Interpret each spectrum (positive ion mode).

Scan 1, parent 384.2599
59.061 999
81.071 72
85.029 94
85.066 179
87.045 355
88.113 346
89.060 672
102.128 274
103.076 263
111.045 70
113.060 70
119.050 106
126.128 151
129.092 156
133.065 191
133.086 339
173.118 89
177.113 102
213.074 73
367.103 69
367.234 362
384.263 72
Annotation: Best ion formula, uncertain: C17H38NO8+. (p = 0.87). Elutes at 1.9 min.

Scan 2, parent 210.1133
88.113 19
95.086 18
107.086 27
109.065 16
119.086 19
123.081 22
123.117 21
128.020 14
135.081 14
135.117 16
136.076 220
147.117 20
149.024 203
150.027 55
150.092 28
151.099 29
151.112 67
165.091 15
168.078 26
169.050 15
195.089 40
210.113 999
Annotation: Best ion formula, uncertain: C11H16NO3+. (p = 0.54). Elutes at 1.9 min.

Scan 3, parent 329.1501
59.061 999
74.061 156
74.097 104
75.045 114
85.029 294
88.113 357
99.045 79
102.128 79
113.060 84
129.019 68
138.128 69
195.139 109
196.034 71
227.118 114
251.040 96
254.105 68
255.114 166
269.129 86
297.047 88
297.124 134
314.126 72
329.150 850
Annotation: Formula candidates: C18H21N2O4+, score 0.68. If right, neutral C18H20N2O4, [M+H]+. Precursor loses CH4O to 297.124. Small ions: 88.113 C5H14N+, 85.029 C4H5O2+, 75.045 C3H7O2+, 74.061 C3H8NO+, 59.061 C2H7N2+. Elutes at 1.9 min.

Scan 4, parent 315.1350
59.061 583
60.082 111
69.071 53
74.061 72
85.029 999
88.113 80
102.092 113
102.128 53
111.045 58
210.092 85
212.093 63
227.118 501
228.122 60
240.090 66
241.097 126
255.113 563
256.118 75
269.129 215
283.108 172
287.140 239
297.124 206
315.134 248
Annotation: C17H19N2O4+; most likely C17H18N2O4 as [M+H]+. No structure assigned. (p = 0.80). Elutes at 1.9 min.

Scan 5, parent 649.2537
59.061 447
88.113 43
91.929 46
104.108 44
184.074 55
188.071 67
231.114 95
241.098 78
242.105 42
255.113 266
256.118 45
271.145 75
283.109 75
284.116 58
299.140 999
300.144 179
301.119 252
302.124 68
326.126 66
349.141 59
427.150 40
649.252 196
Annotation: Best ion formula, uncertain: C33H37N4O10+. Another ion of the same compound would help confirm this. (p = 0.56). Elutes at 1.9 min.

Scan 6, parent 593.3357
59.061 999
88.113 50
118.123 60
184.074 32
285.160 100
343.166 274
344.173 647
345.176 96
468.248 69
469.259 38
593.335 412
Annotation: Assigned ions: 343.166 C19H23N2O4+, 59.061 C2H7N2+. Best ion formula, uncertain: C33H45N4O6+. Class: Tetrapyrroles and derivatives. (p = 0.59). Elutes at 1.9 min.
Structure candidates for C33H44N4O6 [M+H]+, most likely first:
  0.44 Urobilinogen, CCC1=C(C)C(Cc2[nH]c(Cc3[nH]c(CC4NC(=O)C(C)=C4CC)c(C)c3CCC(=O)O)c(CCC(=O)O)c2C)NC1=O
  0.56 other

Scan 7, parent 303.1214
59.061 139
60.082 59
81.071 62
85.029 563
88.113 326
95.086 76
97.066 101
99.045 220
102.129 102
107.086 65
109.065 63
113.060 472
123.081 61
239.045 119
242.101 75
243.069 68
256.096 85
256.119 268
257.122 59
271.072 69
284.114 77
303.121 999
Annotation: Small ions: 102.129 C6H16N+, 95.086 C7H11+, 88.113 C5H14N+, 85.029 C4H5O2+, 59.061 C2H7N2+. Possible markers: 85.029 (the acylcarnitine marker). Elutes at 1.9 min.

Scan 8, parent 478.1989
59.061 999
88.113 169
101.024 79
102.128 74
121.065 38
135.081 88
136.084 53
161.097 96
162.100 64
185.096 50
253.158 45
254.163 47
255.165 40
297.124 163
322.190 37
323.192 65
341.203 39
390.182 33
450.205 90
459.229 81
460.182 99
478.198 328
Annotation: Best ion formula, uncertain: C26H28N3O6+. A better scan would help confirm this. (p = 0.57). Elutes at 1.9 min.

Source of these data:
Species: Homo sapiens
Acquired on: Q-Exactive
Preparation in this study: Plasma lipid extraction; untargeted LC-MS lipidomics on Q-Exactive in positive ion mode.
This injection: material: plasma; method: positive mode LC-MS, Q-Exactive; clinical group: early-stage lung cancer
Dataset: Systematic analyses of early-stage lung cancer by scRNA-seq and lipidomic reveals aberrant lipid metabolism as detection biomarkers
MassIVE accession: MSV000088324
